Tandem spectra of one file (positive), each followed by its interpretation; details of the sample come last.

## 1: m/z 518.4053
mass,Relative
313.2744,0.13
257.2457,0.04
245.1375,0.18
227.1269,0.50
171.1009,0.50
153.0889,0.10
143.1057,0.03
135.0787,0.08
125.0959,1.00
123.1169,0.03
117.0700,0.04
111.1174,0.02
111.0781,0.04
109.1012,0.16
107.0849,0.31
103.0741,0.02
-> Ion formula probably C28H56NO7+. Elutes at 15.5 min.
Annotated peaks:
- 107.0849 C8H11+
- 109.1012 C8H13+
- 125.0959 C8H13O+
- 171.1009 C9H15O3+
- 227.1269 C12H19O4+
- 245.1375 C12H21O5+
- 257.2457 C16H33O2+
- 313.2744 C19H37O3+

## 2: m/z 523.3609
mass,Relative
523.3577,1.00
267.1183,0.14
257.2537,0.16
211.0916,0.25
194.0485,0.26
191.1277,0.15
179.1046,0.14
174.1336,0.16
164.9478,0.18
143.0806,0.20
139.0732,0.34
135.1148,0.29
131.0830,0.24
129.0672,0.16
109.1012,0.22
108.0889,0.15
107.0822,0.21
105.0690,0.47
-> Ion formula probably C28H52NaO7+. Elutes at 15.5 min.
Annotated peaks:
- 105.0690 C8H9+
- 109.1012 C8H13+
- 139.0732 C6H12NaO2+
- 179.1046 C9H16NaO2+
- 191.1277 C9H19O4+
- 267.1183 C12H20NaO5+
- 523.3577 C28H52NaO7+ precursor

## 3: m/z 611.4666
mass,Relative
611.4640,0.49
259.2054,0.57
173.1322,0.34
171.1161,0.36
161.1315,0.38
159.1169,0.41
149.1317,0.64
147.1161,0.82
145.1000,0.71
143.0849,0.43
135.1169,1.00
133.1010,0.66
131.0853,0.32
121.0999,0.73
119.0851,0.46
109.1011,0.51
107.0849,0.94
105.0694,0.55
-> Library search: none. Formula candidates: C39H63O5+ 0.70. Under C39H63O5+: main product ions: 259.2054 C18H27O+, 173.1322 C13H17+, 171.1161 C13H15+, 161.1315 C12H17+, 159.1169 C12H15+, 149.1317 C11H17+, 147.1161 C11H15+, 145.1000 C11H13+, 143.0849 C11H11+, 135.1169 C10H15+, 131.0853 C10H11+, 119.0851 C9H11+, 109.1011 C8H13+, 107.0849 C8H11+, 105.0694 C8H9+. Elutes at 15.5 min.

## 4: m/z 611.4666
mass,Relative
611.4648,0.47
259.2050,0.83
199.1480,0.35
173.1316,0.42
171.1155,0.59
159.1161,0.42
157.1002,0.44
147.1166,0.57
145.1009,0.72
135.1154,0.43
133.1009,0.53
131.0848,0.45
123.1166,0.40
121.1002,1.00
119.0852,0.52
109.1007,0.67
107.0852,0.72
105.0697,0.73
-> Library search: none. Formula candidates: C39H63O5+ 0.71. Under C39H63O5+: peaks explained: 259.2050 C18H27O+, 199.1480 C15H19+, 173.1316 C13H17+, 171.1155 C13H15+, 159.1161 C12H15+, 157.1002 C12H13+, 147.1166 C11H15+, 145.1009 C11H13+, 135.1154 C10H15+, 131.0848 C10H11+, 123.1166 C9H15+, 119.0852 C9H11+, 109.1007 C8H13+, 107.0852 C8H11+, 105.0697 C8H9+. Elutes at 15.5 min.

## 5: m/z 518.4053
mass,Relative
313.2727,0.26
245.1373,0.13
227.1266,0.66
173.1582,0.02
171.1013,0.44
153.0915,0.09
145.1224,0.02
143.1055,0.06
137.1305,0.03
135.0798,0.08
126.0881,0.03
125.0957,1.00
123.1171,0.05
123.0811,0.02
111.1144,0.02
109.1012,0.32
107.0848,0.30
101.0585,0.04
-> Ion formula probably C28H56NO7+. Elutes at 15.5 min.
Annotated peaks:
- 107.0848 C8H11+
- 109.1012 C8H13+
- 123.1171 C9H15+
- 125.0957 C8H13O+
- 135.0798 C9H11O+
- 143.1055 C8H15O2+
- 153.0915 C9H13O2+
- 171.1013 C9H15O3+
- 227.1266 C12H19O4+
- 245.1373 C12H21O5+
- 313.2727 C19H37O3+

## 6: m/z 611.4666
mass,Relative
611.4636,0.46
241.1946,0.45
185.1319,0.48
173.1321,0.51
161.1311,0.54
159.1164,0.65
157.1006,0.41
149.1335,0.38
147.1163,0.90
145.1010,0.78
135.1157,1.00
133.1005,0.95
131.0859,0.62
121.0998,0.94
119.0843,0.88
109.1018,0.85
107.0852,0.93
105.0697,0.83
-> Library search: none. No confident formula. Small ions: 173.1321 C13H17+, 161.1311 C12H17+, 159.1164 C12H15+, 157.1006 C12H13+, 147.1163 C11H15+, 145.1010 C11H13+, 135.1157 C10H15+, 131.0859 C10H11+, 119.0843 C9H11+, 109.1018 C8H13+, 107.0852 C8H11+, 105.0697 C8H9+. Elutes at 15.5 min.

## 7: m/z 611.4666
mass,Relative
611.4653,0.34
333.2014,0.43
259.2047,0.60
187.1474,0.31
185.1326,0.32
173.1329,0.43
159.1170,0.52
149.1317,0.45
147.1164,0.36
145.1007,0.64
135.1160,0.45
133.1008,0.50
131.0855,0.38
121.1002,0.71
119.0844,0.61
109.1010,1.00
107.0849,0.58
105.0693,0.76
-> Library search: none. No confident formula. Small ions: 159.1170 C12H15+, 149.1317 C11H17+, 147.1164 C11H15+, 145.1007 C11H13+, 135.1160 C10H15+, 131.0855 C10H11+, 119.0844 C9H11+, 109.1010 C8H13+, 107.0849 C8H11+, 105.0693 C8H9+. Elutes at 15.5 min.

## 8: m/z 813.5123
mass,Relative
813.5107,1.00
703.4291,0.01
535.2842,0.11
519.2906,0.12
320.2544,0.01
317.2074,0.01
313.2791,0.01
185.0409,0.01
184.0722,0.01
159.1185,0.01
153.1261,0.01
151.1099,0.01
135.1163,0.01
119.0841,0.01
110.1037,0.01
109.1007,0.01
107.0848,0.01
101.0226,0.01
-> Ion formula probably C45H74NaO11+. (p = 0.84). Elutes at 15.5 min.
Annotated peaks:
- 101.0226 C4H5O3+
- 107.0848 C8H11+
- 109.1007 C8H13+
- 119.0841 C9H11+
- 135.1163 C10H15+
- 153.1261 C10H17O+
- 185.0409 C6H10NaO5+
- 317.2074 C18H30NaO3+
- 535.2842 C27H44NaO9+
- 813.5107 C45H74NaO11+ precursor

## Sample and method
Sample origin: Oldenlandia diffusa
Mass spectrometer: 6545 Q-TOF LC/MS
Preparation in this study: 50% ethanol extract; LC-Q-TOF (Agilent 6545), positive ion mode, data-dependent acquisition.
Extract: 50% ethanol
Material: herbal medicine (traditional Chinese medicine) extract
Project: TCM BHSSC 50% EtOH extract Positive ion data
Keywords: TCM, 50% EtOH extract
